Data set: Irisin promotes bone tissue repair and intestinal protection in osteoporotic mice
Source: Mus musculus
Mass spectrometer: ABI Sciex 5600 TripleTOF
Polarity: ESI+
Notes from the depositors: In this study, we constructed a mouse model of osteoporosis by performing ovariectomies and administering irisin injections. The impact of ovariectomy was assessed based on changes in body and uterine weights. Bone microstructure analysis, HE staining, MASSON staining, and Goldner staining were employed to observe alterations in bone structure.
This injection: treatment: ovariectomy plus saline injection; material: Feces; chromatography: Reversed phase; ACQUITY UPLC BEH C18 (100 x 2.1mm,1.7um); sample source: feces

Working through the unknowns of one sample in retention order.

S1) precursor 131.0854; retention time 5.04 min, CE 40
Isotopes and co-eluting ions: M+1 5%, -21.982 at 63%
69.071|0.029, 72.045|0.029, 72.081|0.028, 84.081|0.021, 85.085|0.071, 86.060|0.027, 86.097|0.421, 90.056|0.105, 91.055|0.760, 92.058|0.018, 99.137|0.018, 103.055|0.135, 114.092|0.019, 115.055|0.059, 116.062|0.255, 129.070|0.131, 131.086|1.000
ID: Neutral losses: C2H4 to 103.055. Low-mass fragments fit 129.070 C10H9+, 115.055 C9H7+, 103.055 C8H7+, 91.055 C7H7+. Possible markers: 91.055 (benzyl or tropylium).

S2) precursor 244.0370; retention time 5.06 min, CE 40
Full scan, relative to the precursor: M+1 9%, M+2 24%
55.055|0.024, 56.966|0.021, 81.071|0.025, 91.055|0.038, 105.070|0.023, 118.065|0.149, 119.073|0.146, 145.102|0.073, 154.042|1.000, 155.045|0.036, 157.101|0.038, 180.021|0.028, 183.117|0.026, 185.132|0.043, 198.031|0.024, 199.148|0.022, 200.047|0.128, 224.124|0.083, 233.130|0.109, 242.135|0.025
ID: Neutral losses: CO2 to 200.047. Tentative formulas, best first: C9H11NO5P+ (57% of fragment height). If right, neutral C9H10NO5P, [M+H]+. Under C9H11NO5P+: peaks explained: 200.047 C8H11NO3P+, 118.065 C8H8N+.

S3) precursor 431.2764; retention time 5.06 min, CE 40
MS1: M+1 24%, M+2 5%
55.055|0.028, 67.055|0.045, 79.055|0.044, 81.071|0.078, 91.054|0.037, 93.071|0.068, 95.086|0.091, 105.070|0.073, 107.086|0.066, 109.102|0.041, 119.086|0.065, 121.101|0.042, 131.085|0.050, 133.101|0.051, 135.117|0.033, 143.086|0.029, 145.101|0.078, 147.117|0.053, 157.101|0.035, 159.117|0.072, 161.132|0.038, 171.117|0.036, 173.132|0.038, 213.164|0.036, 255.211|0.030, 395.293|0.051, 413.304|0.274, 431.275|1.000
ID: Low-mass fragments fit 171.117 C13H15+, 161.132 C12H17+, 157.101 C12H13+, 147.117 C11H15+, 145.101 C11H13+, 143.086 C11H11+, 135.117 C10H15+, 133.101 C10H13+, 131.085 C10H11+, 121.101 C9H13+, 119.086 C9H11+, 109.102 C8H13+, 107.086 C8H11+, 105.070 C8H9+, 95.086 C7H11+, 93.071 C7H9+, 91.054 C7H7+, 81.071 C6H9+, 79.055 C6H7+, 67.055 C5H7+, 55.055 C4H7+.

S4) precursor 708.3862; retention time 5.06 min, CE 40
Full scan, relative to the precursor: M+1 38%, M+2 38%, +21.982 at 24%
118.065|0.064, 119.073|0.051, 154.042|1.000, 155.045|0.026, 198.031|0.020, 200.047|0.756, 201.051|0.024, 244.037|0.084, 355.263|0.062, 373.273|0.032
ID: Low-mass fragments fit 118.065 C8H8N+. Tentative formulas, best first: C39H54N3O9+ (97% of fragment height).

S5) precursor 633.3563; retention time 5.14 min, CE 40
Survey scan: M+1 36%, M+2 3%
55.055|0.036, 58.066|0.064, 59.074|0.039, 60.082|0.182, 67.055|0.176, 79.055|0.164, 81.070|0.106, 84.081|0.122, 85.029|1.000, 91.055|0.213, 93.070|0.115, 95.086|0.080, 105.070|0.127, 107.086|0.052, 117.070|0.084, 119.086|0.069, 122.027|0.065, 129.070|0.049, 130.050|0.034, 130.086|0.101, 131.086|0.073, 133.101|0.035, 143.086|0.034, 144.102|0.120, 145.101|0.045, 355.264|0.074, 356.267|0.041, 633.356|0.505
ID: Low-mass fragments fit 131.086 C10H11+, 119.086 C9H11+, 117.070 C9H9+, 107.086 C8H11+, 105.070 C8H9+, 95.086 C7H11+, 93.070 C7H9+, 91.055 C7H7+, 85.029 C4H5O2+, 84.081 C5H10N+, 81.070 C6H9+, 79.055 C6H7+, 67.055 C5H7+, 60.082 C3H10N+, 58.066 C3H8N+. Possible markers: 91.055 (benzyl or tropylium), 85.029 (the acylcarnitine marker). Tentative formulas, best first: C34H53N2O7S+ (100% of fragment height).

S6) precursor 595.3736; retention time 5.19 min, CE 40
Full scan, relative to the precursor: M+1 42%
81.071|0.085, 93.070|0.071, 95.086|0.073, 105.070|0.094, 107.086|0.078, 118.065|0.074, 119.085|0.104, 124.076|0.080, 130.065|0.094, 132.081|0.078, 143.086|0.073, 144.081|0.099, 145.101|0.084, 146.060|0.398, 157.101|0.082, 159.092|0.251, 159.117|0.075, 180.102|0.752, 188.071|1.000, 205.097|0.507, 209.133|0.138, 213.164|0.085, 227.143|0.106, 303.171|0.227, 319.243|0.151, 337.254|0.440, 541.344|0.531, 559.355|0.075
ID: [M+H]+ of C35H50N2O6; best candidate, uncertain: Trp-CA, CC(CCC(=O)NC(Cc1c[nH]c2ccccc12)C(=O)O)C1CCC2C3C(O)CC4CC(O)CCC4(C)C3CC(O)C12C. Class: Steroids and steroid derivatives. Estimated probability 0.57.
Peak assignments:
- m/z 559.355 C35H47N2O4+ (2 H2O lost)
- m/z 541.344 C35H45N2O3+ (3 H2O lost)
- m/z 337.254 C24H33O+
- m/z 319.243 C24H31+
- m/z 303.171 C17H23N2O3+
- m/z 213.164 C16H21+
- m/z 209.133 C16H17+
- m/z 188.071 C11H10NO2+
- m/z 159.117 C12H15+
- m/z 159.092 C10H11N2+
- m/z 157.101 C12H13+
- m/z 146.060 C9H8NO+
- m/z 145.101 C11H13+
- m/z 144.081 C10H10N+
- m/z 143.086 C11H11+
- m/z 132.081 C9H10N+
- m/z 130.065 C9H8N+
- m/z 124.076 C7H10NO+
- m/z 119.085 C9H11+
- m/z 118.065 C8H8N+
- m/z 107.086 C8H11+
- m/z 105.070 C8H9+
- m/z 95.086 C7H11+
- m/z 93.070 C7H9+
- m/z 81.071 C6H9+
Candidates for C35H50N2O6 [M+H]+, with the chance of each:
- Trp-CA, CC(CCC(=O)NC(Cc1c[nH]c2ccccc12)C(=O)O)C1CCC2C3C(O)CC4CC(O)CCC4(C)C3CC(O)C12C, p=57%
- other, p=43%

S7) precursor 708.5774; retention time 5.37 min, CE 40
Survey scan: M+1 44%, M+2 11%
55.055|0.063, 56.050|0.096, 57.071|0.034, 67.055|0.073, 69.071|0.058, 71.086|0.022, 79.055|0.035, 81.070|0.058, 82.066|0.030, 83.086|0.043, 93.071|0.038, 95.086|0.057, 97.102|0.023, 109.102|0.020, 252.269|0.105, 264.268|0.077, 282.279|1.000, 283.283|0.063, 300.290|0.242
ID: Best ion formula, uncertain: C42H78NO7+.

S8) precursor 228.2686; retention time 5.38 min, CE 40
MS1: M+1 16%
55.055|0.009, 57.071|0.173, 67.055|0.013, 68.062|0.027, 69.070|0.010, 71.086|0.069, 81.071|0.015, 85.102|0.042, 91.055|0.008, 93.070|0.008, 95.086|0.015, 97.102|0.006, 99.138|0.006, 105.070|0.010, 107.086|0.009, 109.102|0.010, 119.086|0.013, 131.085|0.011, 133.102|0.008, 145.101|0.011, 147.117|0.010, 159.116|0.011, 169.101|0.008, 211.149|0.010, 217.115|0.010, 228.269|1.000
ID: Likely formula C15H30 ([M+NH4]+, ion C15H34N+). Estimated probability 0.82.
Peak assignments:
- m/z 228.269 precursor
- m/z 85.102 C6H13+
- m/z 71.086 C5H11+
- m/z 69.070 C5H9+
- m/z 57.071 C4H9+
- m/z 55.055 C4H7+

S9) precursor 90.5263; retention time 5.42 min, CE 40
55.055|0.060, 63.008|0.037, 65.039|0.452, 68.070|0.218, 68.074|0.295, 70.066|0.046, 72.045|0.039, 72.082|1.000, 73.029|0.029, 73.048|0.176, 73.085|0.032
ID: No confident match or formula.

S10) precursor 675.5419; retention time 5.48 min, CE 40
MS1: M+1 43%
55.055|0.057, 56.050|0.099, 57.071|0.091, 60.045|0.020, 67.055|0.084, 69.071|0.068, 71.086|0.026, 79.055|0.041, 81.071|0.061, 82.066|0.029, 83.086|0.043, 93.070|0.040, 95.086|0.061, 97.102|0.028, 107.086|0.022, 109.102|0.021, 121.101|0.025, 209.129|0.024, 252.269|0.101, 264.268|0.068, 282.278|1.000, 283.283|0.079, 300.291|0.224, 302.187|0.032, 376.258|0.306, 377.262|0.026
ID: Low-mass fragments fit 95.086 C7H11+, 81.071 C6H9+, 69.071 C5H9+, 67.055 C5H7+, 57.071 C4H9+, 56.050 C3H6N+, 55.055 C4H7+.

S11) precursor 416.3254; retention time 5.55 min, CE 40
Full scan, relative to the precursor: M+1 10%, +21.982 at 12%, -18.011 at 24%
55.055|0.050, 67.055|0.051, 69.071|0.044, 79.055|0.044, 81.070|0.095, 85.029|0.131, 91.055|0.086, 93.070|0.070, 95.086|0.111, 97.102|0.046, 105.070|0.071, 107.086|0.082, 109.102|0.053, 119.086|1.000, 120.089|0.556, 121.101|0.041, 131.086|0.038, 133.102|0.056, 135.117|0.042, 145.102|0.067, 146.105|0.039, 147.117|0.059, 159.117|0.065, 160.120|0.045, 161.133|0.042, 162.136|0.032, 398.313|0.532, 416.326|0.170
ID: Ion formula C27H43O3+; adduct and structure open. The selected precursor is its M+1 isotope peak. Estimated probability 0.94.

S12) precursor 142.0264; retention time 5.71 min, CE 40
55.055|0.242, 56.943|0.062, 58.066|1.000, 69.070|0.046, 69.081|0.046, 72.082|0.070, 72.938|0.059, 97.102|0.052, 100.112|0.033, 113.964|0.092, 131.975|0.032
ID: Low-mass fragments fit 58.066 C3H8N+. The spectrum may be mixed.

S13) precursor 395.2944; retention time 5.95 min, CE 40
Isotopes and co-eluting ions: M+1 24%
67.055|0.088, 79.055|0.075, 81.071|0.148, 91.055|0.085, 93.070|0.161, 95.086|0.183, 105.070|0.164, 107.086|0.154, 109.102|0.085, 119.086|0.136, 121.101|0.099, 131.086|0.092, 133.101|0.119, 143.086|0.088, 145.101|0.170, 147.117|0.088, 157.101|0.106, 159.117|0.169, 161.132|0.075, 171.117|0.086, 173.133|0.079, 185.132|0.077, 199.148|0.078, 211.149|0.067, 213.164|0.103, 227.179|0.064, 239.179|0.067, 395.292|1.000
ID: Low-mass fragments fit 173.133 C13H17+, 157.101 C12H13+, 147.117 C11H15+, 145.101 C11H13+, 143.086 C11H11+, 133.101 C10H13+, 131.086 C10H11+, 121.101 C9H13+, 119.086 C9H11+, 109.102 C8H13+, 107.086 C8H11+, 105.070 C8H9+, 95.086 C7H11+, 93.070 C7H9+, 91.055 C7H7+, 81.071 C6H9+, 79.055 C6H7+, 67.055 C5H7+. Possible markers: 91.055 (benzyl or tropylium).

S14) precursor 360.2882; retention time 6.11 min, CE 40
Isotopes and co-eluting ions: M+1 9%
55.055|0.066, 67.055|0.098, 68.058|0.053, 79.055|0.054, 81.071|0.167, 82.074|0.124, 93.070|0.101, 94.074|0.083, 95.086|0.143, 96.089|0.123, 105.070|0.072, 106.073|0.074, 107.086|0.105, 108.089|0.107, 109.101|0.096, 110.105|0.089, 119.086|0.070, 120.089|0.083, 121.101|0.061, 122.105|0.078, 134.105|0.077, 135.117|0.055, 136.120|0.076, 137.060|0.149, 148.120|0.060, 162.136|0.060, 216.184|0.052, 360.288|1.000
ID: Tentative formulas, best first: C23H38NO2+ (52% of fragment height). If right, neutral C23H37NO2, [M+H]+. Under C23H38NO2+: peaks explained: 137.060 C8H9O2+, 135.117 C10H15+, 121.101 C9H13+, 119.086 C9H11+, 109.101 C8H13+, 107.086 C8H11+, 105.070 C8H9+, 95.086 C7H11+, 93.070 C7H9+, 81.071 C6H9+, 79.055 C6H7+, 67.055 C5H7+, 55.055 C4H7+.

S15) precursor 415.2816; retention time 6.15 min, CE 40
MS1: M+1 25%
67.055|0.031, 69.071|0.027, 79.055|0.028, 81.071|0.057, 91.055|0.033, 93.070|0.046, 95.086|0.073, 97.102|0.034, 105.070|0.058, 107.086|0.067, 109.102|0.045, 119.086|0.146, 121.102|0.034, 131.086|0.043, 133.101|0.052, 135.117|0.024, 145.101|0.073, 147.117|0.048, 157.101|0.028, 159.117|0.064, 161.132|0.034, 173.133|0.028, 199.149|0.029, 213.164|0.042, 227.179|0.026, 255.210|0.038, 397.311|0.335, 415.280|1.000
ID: Low-mass fragments fit 173.133 C13H17+, 157.101 C12H13+, 147.117 C11H15+, 145.101 C11H13+, 135.117 C10H15+, 133.101 C10H13+, 131.086 C10H11+, 121.102 C9H13+, 119.086 C9H11+, 109.102 C8H13+, 107.086 C8H11+, 105.070 C8H9+, 97.102 C7H13+, 95.086 C7H11+, 93.070 C7H9+, 91.055 C7H7+, 81.071 C6H9+, 79.055 C6H7+, 69.071 C5H9+, 67.055 C5H7+.
